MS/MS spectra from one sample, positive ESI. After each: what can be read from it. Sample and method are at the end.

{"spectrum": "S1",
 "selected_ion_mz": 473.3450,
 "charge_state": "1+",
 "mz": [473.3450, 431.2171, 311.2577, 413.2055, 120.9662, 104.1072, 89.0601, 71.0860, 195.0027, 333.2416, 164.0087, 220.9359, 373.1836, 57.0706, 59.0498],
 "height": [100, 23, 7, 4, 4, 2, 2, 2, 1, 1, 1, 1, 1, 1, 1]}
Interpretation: Ion formula C24H50NaO7+; adduct and structure open. This ion alone may not settle the call. tR 22.0 min.

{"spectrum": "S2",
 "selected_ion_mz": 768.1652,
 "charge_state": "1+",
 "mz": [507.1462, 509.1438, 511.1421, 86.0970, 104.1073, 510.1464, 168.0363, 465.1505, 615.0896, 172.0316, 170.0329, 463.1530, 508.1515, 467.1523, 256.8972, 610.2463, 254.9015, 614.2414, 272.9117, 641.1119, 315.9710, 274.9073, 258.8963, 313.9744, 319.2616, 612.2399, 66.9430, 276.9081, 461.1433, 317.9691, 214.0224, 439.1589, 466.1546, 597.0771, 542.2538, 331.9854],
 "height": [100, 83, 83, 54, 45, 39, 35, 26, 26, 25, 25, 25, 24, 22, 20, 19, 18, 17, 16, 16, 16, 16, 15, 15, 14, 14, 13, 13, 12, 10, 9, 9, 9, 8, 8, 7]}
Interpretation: By mass alone: 104.1073 C5H14NO+, 86.0970 C5H12N+. Possible markers: 104.1073 (choline), 86.0970 (leucine or isoleucine immonium). tR 22.1 min.

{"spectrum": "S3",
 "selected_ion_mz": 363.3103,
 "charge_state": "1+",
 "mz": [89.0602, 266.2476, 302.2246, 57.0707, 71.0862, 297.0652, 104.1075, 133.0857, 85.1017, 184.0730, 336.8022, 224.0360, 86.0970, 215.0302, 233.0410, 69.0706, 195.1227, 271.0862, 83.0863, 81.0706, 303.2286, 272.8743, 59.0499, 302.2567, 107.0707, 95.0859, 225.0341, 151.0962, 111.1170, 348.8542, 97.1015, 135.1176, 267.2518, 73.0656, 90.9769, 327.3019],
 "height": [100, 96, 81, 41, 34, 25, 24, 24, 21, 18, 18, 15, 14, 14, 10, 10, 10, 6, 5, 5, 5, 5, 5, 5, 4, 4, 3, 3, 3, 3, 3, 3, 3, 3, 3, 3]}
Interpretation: By mass alone: 104.1075 C5H14NO+, 89.0602 C4H9O2+, 86.0970 C5H12N+, 85.1017 C6H13+, 83.0863 C6H11+, 81.0706 C6H9+, 71.0862 C5H11+, 69.0706 C5H9+. Possible markers: 104.1075 (choline), 89.0602 (polyethylene glycol unit). tR 22.1 min.

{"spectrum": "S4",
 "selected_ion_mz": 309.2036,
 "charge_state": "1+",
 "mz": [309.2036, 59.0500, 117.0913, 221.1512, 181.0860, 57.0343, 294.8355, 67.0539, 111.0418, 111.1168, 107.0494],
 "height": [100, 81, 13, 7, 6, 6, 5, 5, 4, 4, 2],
 "assignment": ["C16H30NaO4+ (precursor)", "C3H7O+", "C6H13O2+", "C12H22NaO2+ (loss of C4H8O2)", "", "C3H5O+", "", "C5H7+", "C4H8NaO2+", "C8H15+", ""]}
Interpretation: [M+Na]+ of C16H30O4; best candidate, uncertain: 2,2,4-Trimethyl-1,3-pentadienol diisobutyrate, CC(C)C(=O)OCC(C)(C)C(OC(=O)C(C)C)C(C)C. tR 22.1 min.
Structure candidates for C16H30O4 [M+Na]+, most likely first: 2,2,4-Trimethyl-1,3-pentadienol diisobutyrate, CC(C)C(=O)OCC(C)(C)C(OC(=O)C(C)C)C(C)C: 0.52; none of these: 0.48

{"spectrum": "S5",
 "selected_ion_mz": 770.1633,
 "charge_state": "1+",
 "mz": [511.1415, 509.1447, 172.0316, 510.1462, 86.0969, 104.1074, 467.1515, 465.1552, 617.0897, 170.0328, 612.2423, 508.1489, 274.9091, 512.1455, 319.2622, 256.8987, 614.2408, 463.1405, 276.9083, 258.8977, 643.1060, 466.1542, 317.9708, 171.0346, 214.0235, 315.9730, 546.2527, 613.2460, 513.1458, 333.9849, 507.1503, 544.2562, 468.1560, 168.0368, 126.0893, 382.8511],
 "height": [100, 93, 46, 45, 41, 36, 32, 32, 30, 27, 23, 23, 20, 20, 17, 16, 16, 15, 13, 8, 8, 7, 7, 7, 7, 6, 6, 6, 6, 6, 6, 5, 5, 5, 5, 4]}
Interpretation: By mass alone: 104.1074 C5H14NO+, 86.0969 C5H12N+. Possible markers: 104.1074 (choline), 86.0969 (leucine or isoleucine immonium). tR 22.2 min.

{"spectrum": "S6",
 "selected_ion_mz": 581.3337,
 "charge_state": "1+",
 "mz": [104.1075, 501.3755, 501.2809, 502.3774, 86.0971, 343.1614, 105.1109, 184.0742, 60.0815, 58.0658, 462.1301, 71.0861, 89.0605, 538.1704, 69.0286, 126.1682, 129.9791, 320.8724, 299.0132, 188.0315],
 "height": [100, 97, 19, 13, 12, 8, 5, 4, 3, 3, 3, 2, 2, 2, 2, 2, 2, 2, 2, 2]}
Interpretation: By mass alone: 104.1075 C5H14NO+, 86.0971 C5H12N+. Possible markers: 104.1075 (choline). tR 22.2 min.

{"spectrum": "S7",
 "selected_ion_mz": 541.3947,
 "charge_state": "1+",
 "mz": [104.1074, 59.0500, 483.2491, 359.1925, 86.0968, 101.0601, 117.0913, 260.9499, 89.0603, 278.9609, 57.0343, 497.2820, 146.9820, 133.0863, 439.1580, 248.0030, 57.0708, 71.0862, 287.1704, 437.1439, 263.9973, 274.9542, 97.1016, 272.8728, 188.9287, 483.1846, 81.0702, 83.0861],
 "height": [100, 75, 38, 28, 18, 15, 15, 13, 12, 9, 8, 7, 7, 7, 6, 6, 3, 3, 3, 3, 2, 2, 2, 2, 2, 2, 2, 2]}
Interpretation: By mass alone: 133.0863 C6H13O3+, 117.0913 C6H13O2+, 104.1074 C5H14NO+, 101.0601 C5H9O2+, 89.0603 C4H9O2+, 86.0968 C5H12N+. Possible markers: 104.1074 (choline), 86.0968 (leucine or isoleucine immonium). tR 22.2 min.

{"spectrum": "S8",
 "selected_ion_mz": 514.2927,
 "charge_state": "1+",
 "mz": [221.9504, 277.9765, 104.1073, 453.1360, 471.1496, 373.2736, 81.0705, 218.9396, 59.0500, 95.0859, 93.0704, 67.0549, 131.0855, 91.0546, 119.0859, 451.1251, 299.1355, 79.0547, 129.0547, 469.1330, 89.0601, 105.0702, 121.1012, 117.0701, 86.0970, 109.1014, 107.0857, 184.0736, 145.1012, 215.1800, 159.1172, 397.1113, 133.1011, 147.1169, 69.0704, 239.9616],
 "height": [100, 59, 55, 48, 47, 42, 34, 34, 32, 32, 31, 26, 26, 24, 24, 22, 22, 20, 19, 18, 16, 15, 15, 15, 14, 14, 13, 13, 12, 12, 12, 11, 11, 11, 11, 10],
 "assignment": ["", "", "C5H14NO+", "", "", "", "C6H9+", "", "C3H7O+", "C7H11+", "C7H9+", "C5H7+", "C10H11+", "C7H7+", "C9H11+", "", "", "C6H7+", "C6H9O3+", "", "", "C8H9+", "C9H13+", "C9H9+", "C5H12N+", "C8H13+", "C8H11+", "C5H15NO4P+", "C11H13+", "C16H23+", "C12H15+", "", "C10H13+", "C11H15+", "C5H9+", ""]}
Interpretation: Tentative composition C26H45NO7P+. tR 22.2 min.

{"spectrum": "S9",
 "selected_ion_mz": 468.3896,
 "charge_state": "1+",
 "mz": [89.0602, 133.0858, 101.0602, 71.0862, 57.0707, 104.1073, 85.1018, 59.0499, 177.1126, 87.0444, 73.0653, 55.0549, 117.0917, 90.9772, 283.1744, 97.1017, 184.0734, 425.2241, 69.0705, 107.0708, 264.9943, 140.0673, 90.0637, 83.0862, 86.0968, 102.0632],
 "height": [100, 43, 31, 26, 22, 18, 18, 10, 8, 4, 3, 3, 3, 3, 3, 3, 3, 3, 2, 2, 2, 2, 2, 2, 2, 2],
 "assignment": ["", "", "C5H9O2+", "C5H11+", "C4H9+", "", "C6H13+", "C3H7O+", "", "C4H7O2+", "", "", "", "", "", "", "", "", "", "", "", "", "", "", "", ""]}
Interpretation: [M+NH4]+ of C24H50O7; a weak lead is Hexaethylene glycol monododecyl ether, CCCCCCCCCCCCOCCOCCOCCOCCOCCOCCO or something close to it. Likely class: Organooxygen compounds. tR 22.2 min.
Structure candidates for C24H50O7 [M+NH4]+, most likely first: Hexaethylene glycol monododecyl ether, CCCCCCCCCCCCOCCOCCOCCOCCOCCOCCO: 0.53; none of these: 0.47

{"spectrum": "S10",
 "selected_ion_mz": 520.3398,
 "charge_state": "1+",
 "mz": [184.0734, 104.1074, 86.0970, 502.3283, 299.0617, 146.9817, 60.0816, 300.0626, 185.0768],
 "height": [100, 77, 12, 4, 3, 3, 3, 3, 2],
 "assignment": ["C5H15NO4P+", "C5H14NO+", "C5H12N+", "", "", "", "", "", ""]}
Interpretation: Likely formula C26H50NO7P ([M+H]+, ion C26H51NO7P+). Likely class: Glycerophospholipids. tR 22.3 min.

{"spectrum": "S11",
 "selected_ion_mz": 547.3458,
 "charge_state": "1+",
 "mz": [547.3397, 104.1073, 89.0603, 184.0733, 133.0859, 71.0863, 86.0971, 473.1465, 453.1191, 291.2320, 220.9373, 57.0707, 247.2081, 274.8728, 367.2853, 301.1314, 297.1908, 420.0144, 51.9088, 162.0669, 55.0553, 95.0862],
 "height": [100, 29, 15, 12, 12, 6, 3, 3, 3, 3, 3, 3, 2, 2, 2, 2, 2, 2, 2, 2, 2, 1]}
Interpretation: By mass alone: 133.0859 C6H13O3+, 104.1073 C5H14NO+, 95.0862 C7H11+, 89.0603 C4H9O2+, 86.0971 C5H12N+, 71.0863 C5H11+. Possible markers: 133.0859 (polyethylene glycol unit), 104.1073 (choline), 89.0603 (polyethylene glycol unit). tR 22.3 min.

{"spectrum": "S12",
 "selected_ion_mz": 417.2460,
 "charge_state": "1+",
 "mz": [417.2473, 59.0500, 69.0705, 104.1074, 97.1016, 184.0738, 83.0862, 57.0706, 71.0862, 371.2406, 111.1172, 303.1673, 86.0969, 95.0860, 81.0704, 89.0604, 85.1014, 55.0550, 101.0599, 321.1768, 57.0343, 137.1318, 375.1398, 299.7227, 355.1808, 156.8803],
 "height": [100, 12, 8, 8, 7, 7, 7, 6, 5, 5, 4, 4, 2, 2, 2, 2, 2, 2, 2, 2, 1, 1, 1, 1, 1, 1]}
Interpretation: Losses from the precursor: CH2O2 to 371.2406. By mass alone: 111.1172 C8H15+, 104.1074 C5H14NO+, 101.0599 C5H9O2+, 97.1016 C7H13+, 95.0860 C7H11+, 89.0604 C4H9O2+, 86.0969 C5H12N+, 85.1014 C6H13+, 83.0862 C6H11+, 81.0704 C6H9+, 71.0862 C5H11+, 69.0705 C5H9+, 57.0706 C4H9+, 55.0550 C4H7+. Possible markers: 104.1074 (choline), 89.0604 (polyethylene glycol unit). tR 22.3 min.

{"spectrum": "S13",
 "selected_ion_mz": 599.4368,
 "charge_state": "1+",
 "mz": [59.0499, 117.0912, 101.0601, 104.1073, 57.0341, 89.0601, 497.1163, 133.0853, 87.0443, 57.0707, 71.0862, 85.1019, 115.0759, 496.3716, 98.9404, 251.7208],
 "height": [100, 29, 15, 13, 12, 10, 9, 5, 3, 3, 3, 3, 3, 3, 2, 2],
 "assignment": ["C3H7O+", "C6H13O2+", "C5H9O2+", "", "C3H5O+", "C4H9O2+", "", "", "", "", "", "", "", "", "", ""]}
Interpretation: [M+H]+ of C30H62O11; a weak lead is CC(O)COC(C)COC(C)COC(C)COC(C)COCC(C)OCC(C)OCC(C)OCC(C)OCC(C)O or something close to it. Likely class: Organooxygen compounds. tR 22.4 min.
Structure candidates for C30H62O11 [M+H]+, most likely first: PPG (10), CC(O)COC(C)COC(C)COC(C)COC(C)COC(C)COC(C)COC(C)COC(C)COC(C)CO: 0.30; CC(O)COC(C)COC(C)COC(C)COC(C)COCC(C)OCC(C)OCC(C)OCC(C)OCC(C)O: 0.13; none of these: 0.57

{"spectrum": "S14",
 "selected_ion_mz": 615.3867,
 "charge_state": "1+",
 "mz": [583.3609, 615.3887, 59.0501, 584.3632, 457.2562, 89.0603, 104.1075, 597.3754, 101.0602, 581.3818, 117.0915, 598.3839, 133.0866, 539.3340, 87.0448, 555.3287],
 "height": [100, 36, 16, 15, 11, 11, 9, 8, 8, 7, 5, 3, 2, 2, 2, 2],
 "assignment": ["C33H52NaO7+ (loss of CH4O)", "C34H56NaO8+ (precursor)", "C3H7O+", "", "C25H38NaO6+", "", "", "", "C5H9O2+", "", "C6H13O2+", "", "", "", "", ""]}
Interpretation: Tentative composition C34H56NaO8+. tR 22.4 min.

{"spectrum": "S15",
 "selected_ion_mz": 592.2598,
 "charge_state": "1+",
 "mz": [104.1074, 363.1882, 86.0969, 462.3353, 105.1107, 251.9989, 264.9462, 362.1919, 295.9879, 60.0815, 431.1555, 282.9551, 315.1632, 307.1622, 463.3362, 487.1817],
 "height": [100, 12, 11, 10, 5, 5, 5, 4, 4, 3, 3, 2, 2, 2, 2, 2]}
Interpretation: By mass alone: 104.1074 C5H14NO+, 86.0969 C5H12N+. Possible markers: 104.1074 (choline). tR 22.4 min.

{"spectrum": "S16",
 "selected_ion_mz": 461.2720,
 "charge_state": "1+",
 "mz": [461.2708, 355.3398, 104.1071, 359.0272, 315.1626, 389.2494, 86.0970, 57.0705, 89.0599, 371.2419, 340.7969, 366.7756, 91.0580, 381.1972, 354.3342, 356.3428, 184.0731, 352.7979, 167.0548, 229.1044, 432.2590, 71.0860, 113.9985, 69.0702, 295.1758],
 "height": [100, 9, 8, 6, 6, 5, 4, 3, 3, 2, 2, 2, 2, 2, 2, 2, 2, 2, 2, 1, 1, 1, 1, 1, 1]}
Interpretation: By mass alone: 104.1071 C5H14NO+, 89.0599 C4H9O2+, 86.0970 C5H12N+, 71.0860 C5H11+, 69.0702 C5H9+, 57.0705 C4H9+. Possible markers: 104.1071 (choline), 89.0599 (polyethylene glycol unit). tR 22.4 min.

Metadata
Species: Bathymodiolus childressi
Instrument: Q Exactive
Preparation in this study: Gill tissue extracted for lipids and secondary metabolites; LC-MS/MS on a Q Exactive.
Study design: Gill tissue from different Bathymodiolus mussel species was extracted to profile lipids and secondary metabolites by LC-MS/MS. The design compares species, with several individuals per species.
Run details: material: gill tissue
Project: Bathymodiolus comp
